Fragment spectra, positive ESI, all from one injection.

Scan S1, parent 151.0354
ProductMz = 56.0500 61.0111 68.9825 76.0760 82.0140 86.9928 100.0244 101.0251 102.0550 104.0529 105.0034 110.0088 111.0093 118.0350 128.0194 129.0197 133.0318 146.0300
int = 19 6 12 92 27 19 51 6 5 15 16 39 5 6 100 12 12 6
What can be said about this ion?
Reads as magnesium adduct ion (MgC5H7N2O2+). This scan alone may not settle the call. Estimated probability 0.77. Retention time: 0.2 min.

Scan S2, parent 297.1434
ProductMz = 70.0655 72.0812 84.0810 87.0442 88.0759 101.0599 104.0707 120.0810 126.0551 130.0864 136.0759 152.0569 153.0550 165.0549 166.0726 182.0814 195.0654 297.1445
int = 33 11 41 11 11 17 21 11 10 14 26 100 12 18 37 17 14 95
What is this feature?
Fragments with one fitting formula: 166.0726 C6H8N5O+, 153.0550 C8H9O3+, 136.0759 C8H10NO+, 130.0864 C6H12NO2+, 126.0551 C6H8NO2+, 120.0810 C8H10N+, 104.0707 C4H10NO2+, 101.0599 C5H9O2+, 88.0759 C4H10NO+, 87.0442 C4H7O2+, 84.0810 C5H10N+, 72.0812 C4H10N+, 70.0655 C4H8N+. Possible markers: 136.0759 (tyrosine immonium), 84.0810 (lysine or pipecolate immonium), 70.0655 (proline immonium). Retention time: 0.5 min.

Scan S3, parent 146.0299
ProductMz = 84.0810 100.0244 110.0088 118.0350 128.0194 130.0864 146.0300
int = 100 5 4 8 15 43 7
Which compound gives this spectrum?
Reads as magnesium adduct ion (MgC3H8NO4+). Estimated probability 0.67. Retention time: 0.2 min.

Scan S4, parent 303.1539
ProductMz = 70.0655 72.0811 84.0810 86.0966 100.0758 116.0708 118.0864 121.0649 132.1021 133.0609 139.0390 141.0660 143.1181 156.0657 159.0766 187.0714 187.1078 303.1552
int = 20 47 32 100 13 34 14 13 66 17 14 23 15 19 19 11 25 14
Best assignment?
Fragments with one fitting formula: 159.0766 C6H11N2O3+, 156.0657 C7H10NO3+, 143.1181 C7H15N2O+, 141.0660 C6H9N2O2+, 139.0390 C7H7O3+, 132.1021 C6H14NO2+, 121.0649 C8H9O+, 118.0864 C5H12NO2+, 116.0708 C5H10NO2+, 100.0758 C5H10NO+, 86.0966 C5H12N+, 84.0810 C5H10N+, 72.0811 C4H10N+, 70.0655 C4H8N+. Possible markers: 86.0966 (leucine or isoleucine immonium), 84.0810 (lysine or pipecolate immonium), 70.0655 (proline immonium). Retention time: 0.4 min.

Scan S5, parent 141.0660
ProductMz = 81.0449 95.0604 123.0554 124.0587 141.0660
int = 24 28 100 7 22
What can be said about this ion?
Tentatively imidazole propionate, O=C(O)CCc1c[nH]cn1 (C6H8N2O2, [M+H]+). Estimated probability 0.53. Retention time: 0.3 min.
Structure candidates for C6H8N2O2 [M+H]+, most likely first: imidazole propionate, O=C(O)CCc1c[nH]cn1 53%; 2-(1,2-dihydropyrazin-2-yl)acetic acid, O=C(O)CC1C=NC=CN1 5%; something else 42%
Fragment ions: m/z 81.0449 C4H5N2+ (loss of C2H4O2); m/z 95.0604 C5H7N2+ (loss of CH2O2); m/z 123.0554 C6H7N2O+ (loss of H2O); m/z 141.0660 C6H9N2O2+ (precursor)

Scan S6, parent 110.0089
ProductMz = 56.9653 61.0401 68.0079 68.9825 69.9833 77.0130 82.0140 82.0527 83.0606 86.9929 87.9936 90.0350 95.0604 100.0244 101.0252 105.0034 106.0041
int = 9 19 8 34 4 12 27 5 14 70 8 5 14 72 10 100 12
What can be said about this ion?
Reads as magnesium adduct ion (MgC3H4NO2+). Estimated probability 0.96. Retention time: 0.2 min.

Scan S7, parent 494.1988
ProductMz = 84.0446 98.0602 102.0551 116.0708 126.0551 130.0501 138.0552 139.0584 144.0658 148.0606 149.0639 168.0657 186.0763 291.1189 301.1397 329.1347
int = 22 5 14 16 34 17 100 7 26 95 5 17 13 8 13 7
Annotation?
[M+H]+ of C19H31N3O12; a weak lead is CC(=O)NC1C(O)OC(CO)C(O)C1OC(C)C(=O)NC(C)C(=O)NC(CCC(=O)O)C(=O)O or something close to it. Estimated probability 0.59. Retention time: 0.5 min.
Structure candidates for C19H31N3O12 [M+H]+, most likely first: CC(=O)NC1C(O)OC(CO)C(O)C1OC(C)C(=O)NC(C)C(=O)NC(CCC(=O)O)C(=O)O 59%; something else 41%
Fragment ions: m/z 84.0446 C4H6NO+; m/z 98.0602 C5H8NO+; m/z 102.0551 C4H8NO2+; m/z 116.0708 C5H10NO2+; m/z 126.0551 C6H8NO2+; m/z 130.0501 C5H8NO3+; m/z 138.0552 C7H8NO2+; m/z 144.0658 C6H10NO3+; m/z 148.0606 C5H10NO4+; m/z 168.0657 C8H10NO3+; m/z 186.0763 C8H12NO4+; m/z 291.1189 C11H19N2O7+; m/z 301.1397 C13H21N2O6+; m/z 329.1347 C14H21N2O7+

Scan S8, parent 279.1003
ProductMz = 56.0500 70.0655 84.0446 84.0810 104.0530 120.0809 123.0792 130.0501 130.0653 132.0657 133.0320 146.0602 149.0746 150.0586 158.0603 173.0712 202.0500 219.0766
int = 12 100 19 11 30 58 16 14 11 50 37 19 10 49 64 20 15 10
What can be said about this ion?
[M+H]+ of C10H18N2O5S; a weak lead is gamma-Glutamylmethionine, CSCCC(NC(=O)CCC(N)C(=O)O)C(=O)O or something close to it. This scan alone may not settle the call. Estimated probability 0.54. Retention time: 0.5 min.
Structure candidates for C10H18N2O5S [M+H]+, most likely first: gamma-Glutamylmethionine, CSCCC(NC(=O)CCC(N)C(=O)O)C(=O)O 44%; something else 56%
Fragment ions: m/z 56.0500 C3H6N+; m/z 70.0655 C4H8N+; m/z 84.0446 C4H6NO+; m/z 84.0810 C5H10N+; m/z 104.0530 C4H10NS+; m/z 120.0809 C8H10N+; m/z 130.0501 C5H8NO3+; m/z 130.0653 C9H8N+; m/z 132.0657 C5H10NO3+; m/z 133.0320 C5H9O2S+; m/z 146.0602 C9H8NO+; m/z 149.0746 C5H13N2OS+; m/z 150.0586 C5H12NO2S+; m/z 173.0712 C10H9N2O+

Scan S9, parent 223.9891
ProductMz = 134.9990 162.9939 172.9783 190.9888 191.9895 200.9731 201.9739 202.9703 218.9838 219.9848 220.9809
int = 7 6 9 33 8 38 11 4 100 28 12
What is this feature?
Reads as metal adduct ion. Estimated probability 0.58. Retention time: 0.2 min.

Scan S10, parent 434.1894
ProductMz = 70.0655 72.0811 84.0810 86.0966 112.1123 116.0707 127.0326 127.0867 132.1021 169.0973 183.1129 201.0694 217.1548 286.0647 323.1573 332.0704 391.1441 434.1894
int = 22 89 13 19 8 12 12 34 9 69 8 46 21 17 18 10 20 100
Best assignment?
Likely formula C17H31N5O4S2 ([M+H]+, ion C17H32N5O4S2+). Estimated probability 0.82. Retention time: 0.4 min.
Fragment ions: m/z 70.0655 C4H8N+; m/z 72.0811 C4H10N+; m/z 84.0810 C5H10N+; m/z 86.0966 C5H12N+; m/z 112.1123 C7H14N+; m/z 116.0707 C5H10NO2+; m/z 127.0326 C5H7N2S+; m/z 127.0867 C6H11N2O+; m/z 132.1021 C6H14NO2+; m/z 169.0973 C8H13N2O2+; m/z 183.1129 C9H15N2O2+; m/z 217.1548 C10H21N2O3+; m/z 286.0647 C6H16N5O4S2+; m/z 323.1573 C12H27N4O2S2+; m/z 434.1894 C17H32N5O4S2+ (precursor)

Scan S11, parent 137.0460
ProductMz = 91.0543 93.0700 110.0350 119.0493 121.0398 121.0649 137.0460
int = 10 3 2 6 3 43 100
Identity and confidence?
Ion formula C5H5N4O+; adduct and structure open. Retention time: 0.3 min.

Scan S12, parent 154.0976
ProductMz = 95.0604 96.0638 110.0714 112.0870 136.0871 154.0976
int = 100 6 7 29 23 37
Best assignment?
Likely N-Acetylhistamine, CC(=O)NCCc1c[nH]cn1 (C7H11N3O, [M+H]+). Estimated probability 0.88. Retention time: 0.3 min.
Structure candidates for C7H11N3O [M+H]+, most likely first: N-Acetylhistamine, CC(=O)NCCc1c[nH]cn1 88%; something else 12%
Fragment ions: m/z 95.0604 C5H7N2+ (loss of C2H5NO); m/z 110.0714 C5H8N3+ (loss of C2H4O); m/z 112.0870 C5H10N3+ (loss of C2H2O); m/z 136.0871 C7H10N3+ (loss of H2O); m/z 154.0976 C7H12N3O+ (precursor)

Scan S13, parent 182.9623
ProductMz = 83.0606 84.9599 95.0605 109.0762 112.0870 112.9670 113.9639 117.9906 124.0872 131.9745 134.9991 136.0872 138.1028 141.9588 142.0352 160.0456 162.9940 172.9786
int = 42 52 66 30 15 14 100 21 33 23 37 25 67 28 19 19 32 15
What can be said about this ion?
No annotation. Retention time: 0.2 min.

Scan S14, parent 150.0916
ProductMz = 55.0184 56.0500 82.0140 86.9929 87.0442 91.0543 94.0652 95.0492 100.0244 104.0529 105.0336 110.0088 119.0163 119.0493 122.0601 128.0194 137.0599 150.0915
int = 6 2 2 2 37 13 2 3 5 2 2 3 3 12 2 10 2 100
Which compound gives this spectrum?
Tentative composition C9H12NO+. Retention time: 0.4 min.

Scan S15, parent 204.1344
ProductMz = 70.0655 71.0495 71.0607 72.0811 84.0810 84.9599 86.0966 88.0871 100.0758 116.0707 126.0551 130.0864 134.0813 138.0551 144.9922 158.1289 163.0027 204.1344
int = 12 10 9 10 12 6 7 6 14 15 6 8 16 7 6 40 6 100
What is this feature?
Likely formula C8H17N3O3 ([M+H]+, ion C8H18N3O3+). Estimated probability 0.78. Retention time: 0.3 min.
Fragment ions: m/z 70.0655 C4H8N+; m/z 71.0495 C4H7O+; m/z 71.0607 C3H7N2+; m/z 72.0811 C4H10N+; m/z 84.0810 C5H10N+; m/z 86.0966 C5H12N+; m/z 88.0871 C3H10N3+; m/z 100.0758 C5H10NO+; m/z 116.0707 C5H10NO2+ (loss of C3H8N2O); m/z 126.0551 C6H8NO2+ (loss of C2H10N2O); m/z 130.0864 C6H12NO2+ (loss of C2H6N2O); m/z 134.0813 C5H12NO3+ (loss of C3H6N2); m/z 158.1289 C7H16N3O+ (loss of CH2O2); m/z 204.1344 C8H18N3O3+ (precursor)

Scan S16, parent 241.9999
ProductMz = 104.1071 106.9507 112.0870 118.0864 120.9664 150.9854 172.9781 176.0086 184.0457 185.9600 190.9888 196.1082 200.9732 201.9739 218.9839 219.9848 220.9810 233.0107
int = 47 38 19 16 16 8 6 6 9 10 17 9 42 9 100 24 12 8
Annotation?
Reads as inorganic or metal-containing ion. This scan alone may not settle the call. Estimated probability 0.78. Retention time: 0.2 min.

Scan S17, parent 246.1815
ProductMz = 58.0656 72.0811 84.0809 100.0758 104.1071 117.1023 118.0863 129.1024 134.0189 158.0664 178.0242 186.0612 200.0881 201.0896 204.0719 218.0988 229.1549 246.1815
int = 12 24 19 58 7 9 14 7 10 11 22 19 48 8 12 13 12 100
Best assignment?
Tentative composition C11H24N3O3+. This ion alone may not settle the call. Estimated probability 0.85. Retention time: 0.2 min.
Fragment ions: m/z 58.0656 C3H8N+; m/z 72.0811 C4H10N+; m/z 84.0809 C5H10N+; m/z 100.0758 C5H10NO+; m/z 104.1071 C5H14NO+; m/z 117.1023 C5H13N2O+; m/z 118.0863 C5H12NO2+; m/z 129.1024 C6H13N2O+; m/z 229.1549 C11H21N2O3+ (loss of NH3); m/z 246.1815 C11H24N3O3+ (precursor)

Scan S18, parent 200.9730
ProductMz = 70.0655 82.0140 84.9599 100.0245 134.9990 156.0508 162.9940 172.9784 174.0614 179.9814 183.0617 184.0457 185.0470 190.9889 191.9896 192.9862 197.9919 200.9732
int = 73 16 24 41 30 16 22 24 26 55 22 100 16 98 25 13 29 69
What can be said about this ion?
Reads as inorganic or metal-containing ion. This scan alone may not settle the call. Estimated probability 0.78. Retention time: 0.2 min.

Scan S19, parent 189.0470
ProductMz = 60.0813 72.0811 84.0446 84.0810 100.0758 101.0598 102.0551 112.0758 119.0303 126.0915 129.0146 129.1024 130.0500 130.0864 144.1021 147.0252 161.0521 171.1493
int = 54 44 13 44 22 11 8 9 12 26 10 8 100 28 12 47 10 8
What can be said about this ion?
Reads as magnesium adduct ion (MgC3H9N4O4+). This scan alone may not settle the call. Estimated probability 0.69. Retention time: 0.3 min.

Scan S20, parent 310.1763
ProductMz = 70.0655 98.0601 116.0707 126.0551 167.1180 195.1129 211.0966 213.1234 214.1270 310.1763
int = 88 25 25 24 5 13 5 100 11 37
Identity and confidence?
Likely Pro-Pro-Pro, O=C(O)C1CCCN1C(=O)C1CCCN1C(=O)C1CCCN1 or a close isomer (C15H23N3O4, [M+H]+). Estimated probability 0.78. Retention time: 0.4 min.
Structure candidates for C15H23N3O4 [M+H]+, most likely first: Pro-Pro-Pro, O=C(O)C1CCCN1C(=O)C1CCCN1C(=O)C1CCCN1 78%; something else 22%
Fragment ions: m/z 70.0655 C4H8N+; m/z 98.0601 C5H8NO+; m/z 116.0707 C5H10NO2+; m/z 126.0551 C6H8NO2+; m/z 167.1180 C9H15N2O+; m/z 195.1129 C10H15N2O2+; m/z 211.0966 C11H15O4+ (loss of C4H9N3); m/z 213.1234 C10H17N2O3+ (loss of C5H7NO); m/z 310.1763 C15H24N3O4+ (precursor)

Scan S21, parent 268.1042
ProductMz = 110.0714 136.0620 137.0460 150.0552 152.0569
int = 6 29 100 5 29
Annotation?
Likely Adenosine, Nc1ncnc2c1ncn2C1OC(CO)C(O)C1O (C10H13N5O4, [M+H]+). Estimated probability 0.77. Retention time: 0.4 min.
Structure candidates for C10H13N5O4 [M+H]+, most likely first: Adenosine, Nc1ncnc2c1ncn2C1OC(CO)C(O)C1O 77%; something else 23%
Fragment ions: m/z 110.0714 C5H8N3+; m/z 136.0620 C5H6N5+ protonated adenine; m/z 137.0460 C5H5N4O+; m/z 150.0552 C8H8NO2+; m/z 152.0569 C5H6N5O+

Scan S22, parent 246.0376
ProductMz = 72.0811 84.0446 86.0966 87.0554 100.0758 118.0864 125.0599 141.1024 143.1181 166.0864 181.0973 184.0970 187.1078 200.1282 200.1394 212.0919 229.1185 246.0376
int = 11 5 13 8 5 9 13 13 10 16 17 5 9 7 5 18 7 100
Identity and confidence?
Ion formula C10H9NNaO5+; adduct and structure open. This ion alone may not settle the call. Retention time: 0.5 min.

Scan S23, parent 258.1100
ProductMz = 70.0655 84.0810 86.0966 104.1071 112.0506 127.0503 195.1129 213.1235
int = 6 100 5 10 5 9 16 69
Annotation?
Ion formula C8H21NO6P+; adduct and structure open. This scan alone may not settle the call. Estimated probability 0.94. Retention time: 0.3 min.
Fragment ions: m/z 70.0655 C4H8N+; m/z 84.0810 C5H10N+; m/z 86.0966 C5H12N+; m/z 104.1071 C5H14NO+

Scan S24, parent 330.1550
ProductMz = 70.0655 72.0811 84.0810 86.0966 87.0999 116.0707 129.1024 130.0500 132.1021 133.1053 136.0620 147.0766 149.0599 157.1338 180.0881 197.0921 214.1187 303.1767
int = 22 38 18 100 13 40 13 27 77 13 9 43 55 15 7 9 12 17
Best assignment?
Tentative composition C15H24NO7+. Estimated probability 0.55. Retention time: 0.4 min.
Fragment ions: m/z 70.0655 C4H8N+; m/z 72.0811 C4H10N+; m/z 84.0810 C5H10N+; m/z 86.0966 C5H12N+; m/z 116.0707 C5H10NO2+; m/z 130.0500 C5H8NO3+; m/z 132.1021 C6H14NO2+; m/z 149.0599 C9H9O2+

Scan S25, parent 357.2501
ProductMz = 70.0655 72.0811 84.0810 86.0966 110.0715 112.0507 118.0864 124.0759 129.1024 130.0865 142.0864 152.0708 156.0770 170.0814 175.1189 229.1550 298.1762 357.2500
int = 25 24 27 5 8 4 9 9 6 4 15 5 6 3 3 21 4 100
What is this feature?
Tentative composition C17H33N4O4+. The call may need more than this one scan. Estimated probability 0.73. Retention time: 0.3 min.
Fragment ions: m/z 70.0655 C4H8N+; m/z 72.0811 C4H10N+; m/z 84.0810 C5H10N+; m/z 86.0966 C5H12N+; m/z 110.0715 C5H8N3+; m/z 112.0507 C4H6N3O+; m/z 118.0864 C5H12NO2+; m/z 124.0759 C7H10NO+; m/z 129.1024 C6H13N2O+; m/z 130.0865 C6H12NO2+; m/z 142.0864 C7H12NO2+; m/z 152.0708 C8H10NO2+; m/z 156.0770 C6H10N3O2+; m/z 170.0814 C8H12NO3+; m/z 175.1189 C6H15N4O2+; m/z 229.1550 C11H21N2O3+; m/z 298.1762 C14H24N3O4+ (loss of C3H9N); m/z 357.2500 C17H33N4O4+ (precursor)

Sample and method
Organism or sample type: Mus musculus
Acquired on: Q Exactive
Material: feces
Method: C18 positive mode DDA Q Exactive
Dataset: Maternal Infant Mouse Antibiotics
Keywords: antibiotics, milk
Accession: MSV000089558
